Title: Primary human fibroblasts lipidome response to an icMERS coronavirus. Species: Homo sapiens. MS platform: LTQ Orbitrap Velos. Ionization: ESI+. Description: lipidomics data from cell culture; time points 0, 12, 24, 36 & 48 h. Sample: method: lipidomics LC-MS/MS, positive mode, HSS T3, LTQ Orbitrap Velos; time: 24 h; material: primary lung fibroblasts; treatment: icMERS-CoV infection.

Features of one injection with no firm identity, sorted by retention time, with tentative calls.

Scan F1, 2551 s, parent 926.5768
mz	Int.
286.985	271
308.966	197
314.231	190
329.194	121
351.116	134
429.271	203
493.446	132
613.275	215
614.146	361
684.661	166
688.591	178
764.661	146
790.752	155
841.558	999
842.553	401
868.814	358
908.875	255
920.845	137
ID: Ion formula probably C49H85NO13P+. This ion alone may not settle the call.

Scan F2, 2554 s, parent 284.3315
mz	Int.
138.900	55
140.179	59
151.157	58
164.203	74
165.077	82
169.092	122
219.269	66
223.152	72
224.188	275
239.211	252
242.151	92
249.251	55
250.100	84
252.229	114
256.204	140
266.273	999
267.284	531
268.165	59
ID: Ion formula probably C19H42N+. Much of the strong signal is not assigned to this ion.

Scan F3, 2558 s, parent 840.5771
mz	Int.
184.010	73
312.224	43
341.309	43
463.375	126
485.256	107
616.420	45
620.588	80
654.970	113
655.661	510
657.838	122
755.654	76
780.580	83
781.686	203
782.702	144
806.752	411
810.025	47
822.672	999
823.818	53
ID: Ion formula probably C46H83NO10P+. Much of the strong signal is not assigned to this ion.

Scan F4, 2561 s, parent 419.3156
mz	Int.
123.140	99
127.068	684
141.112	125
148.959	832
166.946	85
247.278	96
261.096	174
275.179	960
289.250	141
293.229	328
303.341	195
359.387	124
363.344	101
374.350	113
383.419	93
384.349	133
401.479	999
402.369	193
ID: The ion is C26H43O4+. A better scan would help confirm this. Much of the strong signal is not assigned to this ion.

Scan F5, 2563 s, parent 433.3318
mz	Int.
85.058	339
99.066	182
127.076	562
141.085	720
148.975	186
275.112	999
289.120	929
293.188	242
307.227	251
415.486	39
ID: Ion formula probably C27H45O4+. Much of the strong signal is not assigned to this ion.

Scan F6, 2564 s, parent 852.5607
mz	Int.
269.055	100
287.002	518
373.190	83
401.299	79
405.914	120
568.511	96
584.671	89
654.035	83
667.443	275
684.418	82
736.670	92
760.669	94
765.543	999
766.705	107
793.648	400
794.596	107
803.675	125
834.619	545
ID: Ion formula probably C43H83NO13P+. This ion alone may not settle the call.

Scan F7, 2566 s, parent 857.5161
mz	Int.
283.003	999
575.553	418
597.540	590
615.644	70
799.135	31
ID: Ion formula probably C43H79NaO13P+. A better scan would help confirm this. Confidence 0.76.

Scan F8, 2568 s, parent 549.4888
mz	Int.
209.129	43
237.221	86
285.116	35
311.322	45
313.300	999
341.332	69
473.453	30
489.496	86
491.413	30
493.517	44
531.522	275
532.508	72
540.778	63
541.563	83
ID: The ion is C35H65O4+. A better scan would help confirm this. Much of the strong signal is not assigned to this ion.

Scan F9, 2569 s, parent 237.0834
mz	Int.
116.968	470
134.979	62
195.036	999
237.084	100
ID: Likely calcium adduct ion: CaC8H21O3S+. Confidence 0.93.

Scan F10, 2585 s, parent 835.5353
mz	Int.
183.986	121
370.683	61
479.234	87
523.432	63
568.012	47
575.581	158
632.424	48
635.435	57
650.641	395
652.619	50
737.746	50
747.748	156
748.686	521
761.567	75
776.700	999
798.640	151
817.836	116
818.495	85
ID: Ion formula probably C43H80O13P+. This ion alone may not settle the call. Much of the strong signal is not assigned to this ion.

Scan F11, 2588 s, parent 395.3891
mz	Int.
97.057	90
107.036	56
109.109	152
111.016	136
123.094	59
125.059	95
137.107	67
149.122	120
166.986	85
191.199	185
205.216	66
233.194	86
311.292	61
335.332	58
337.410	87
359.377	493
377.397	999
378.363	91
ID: The ion is C26H51O2+. A better scan would help confirm this. Much of the strong signal is not assigned to this ion.

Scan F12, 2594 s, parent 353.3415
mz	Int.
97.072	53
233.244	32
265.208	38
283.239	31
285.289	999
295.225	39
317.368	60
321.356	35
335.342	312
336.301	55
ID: The ion is C23H45O2+. A better scan would help confirm this. Much of the strong signal is not assigned to this ion.

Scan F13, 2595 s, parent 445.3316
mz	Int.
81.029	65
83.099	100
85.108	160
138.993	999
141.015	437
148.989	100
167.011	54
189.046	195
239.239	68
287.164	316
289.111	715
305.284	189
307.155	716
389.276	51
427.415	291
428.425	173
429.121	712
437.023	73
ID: Ion formula probably C28H45O4+. Much of the strong signal is not assigned to this ion.

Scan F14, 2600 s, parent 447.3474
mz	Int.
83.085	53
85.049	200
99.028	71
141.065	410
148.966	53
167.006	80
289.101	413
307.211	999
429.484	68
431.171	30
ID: Ion formula probably C28H47O4+. A better scan would help confirm this. Much of the strong signal is not assigned to this ion.

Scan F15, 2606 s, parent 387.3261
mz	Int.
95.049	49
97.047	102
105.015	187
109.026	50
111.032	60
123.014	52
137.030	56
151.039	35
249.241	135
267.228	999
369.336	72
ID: The ion is C26H43O2+. A better scan would help confirm this. Much of the strong signal is not assigned to this ion.

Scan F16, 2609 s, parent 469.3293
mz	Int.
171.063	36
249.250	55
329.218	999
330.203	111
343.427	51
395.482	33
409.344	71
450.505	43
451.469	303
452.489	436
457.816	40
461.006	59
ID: Ion formula probably C28H46NaO4+. A better scan would help confirm this.

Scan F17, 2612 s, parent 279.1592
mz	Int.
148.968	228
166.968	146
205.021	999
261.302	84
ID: The ion is C16H23O4+. A better scan would help confirm this. Much of the strong signal is not assigned to this ion.

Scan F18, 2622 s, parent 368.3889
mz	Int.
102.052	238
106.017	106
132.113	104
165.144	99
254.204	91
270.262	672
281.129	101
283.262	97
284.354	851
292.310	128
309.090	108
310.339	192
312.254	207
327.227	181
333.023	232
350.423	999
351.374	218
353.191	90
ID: Ion formula probably C24H50NO+. A better scan would help confirm this.

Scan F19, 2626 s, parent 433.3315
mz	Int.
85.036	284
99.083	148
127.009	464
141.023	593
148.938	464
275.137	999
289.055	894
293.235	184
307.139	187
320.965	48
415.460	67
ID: Ion formula probably C27H45O4+. A better scan would help confirm this. Much of the strong signal is not assigned to this ion.

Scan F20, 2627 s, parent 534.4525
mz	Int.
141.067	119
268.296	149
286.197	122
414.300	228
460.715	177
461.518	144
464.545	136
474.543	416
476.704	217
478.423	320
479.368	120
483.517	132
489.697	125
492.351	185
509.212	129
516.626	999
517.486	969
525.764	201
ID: Ion formula probably C33H60NO4+. A better scan would help confirm this. Much of the strong signal is not assigned to this ion.

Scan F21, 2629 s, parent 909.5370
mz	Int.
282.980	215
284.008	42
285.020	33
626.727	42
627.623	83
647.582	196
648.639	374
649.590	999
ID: Likely the lipid PI 38:5 (C47H81O13P, [M+Na]+). The selected precursor is its M+2 isotope peak. Confidence 0.73.

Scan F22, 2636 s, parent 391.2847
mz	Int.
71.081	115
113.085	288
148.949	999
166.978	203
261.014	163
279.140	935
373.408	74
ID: Ion formula probably C24H39O4+. A better scan would help confirm this. Much of the strong signal is not assigned to this ion.

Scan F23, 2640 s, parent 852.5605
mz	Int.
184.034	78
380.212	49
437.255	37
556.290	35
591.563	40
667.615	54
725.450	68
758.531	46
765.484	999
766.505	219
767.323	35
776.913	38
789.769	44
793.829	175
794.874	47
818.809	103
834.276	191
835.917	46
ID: Ion formula probably C43H83NO13P+. This ion alone may not settle the call.

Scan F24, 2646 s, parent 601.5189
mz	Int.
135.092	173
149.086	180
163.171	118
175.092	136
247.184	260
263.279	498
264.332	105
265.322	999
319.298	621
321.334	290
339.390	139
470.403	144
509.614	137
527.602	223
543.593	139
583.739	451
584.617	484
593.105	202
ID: Ion formula probably C39H69O4+. Much of the strong signal is not assigned to this ion.

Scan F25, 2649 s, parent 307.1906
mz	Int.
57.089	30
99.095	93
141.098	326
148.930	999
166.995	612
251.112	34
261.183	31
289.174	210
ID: The ion is C18H27O4+. A better scan would help confirm this. Much of the strong signal is not assigned to this ion.
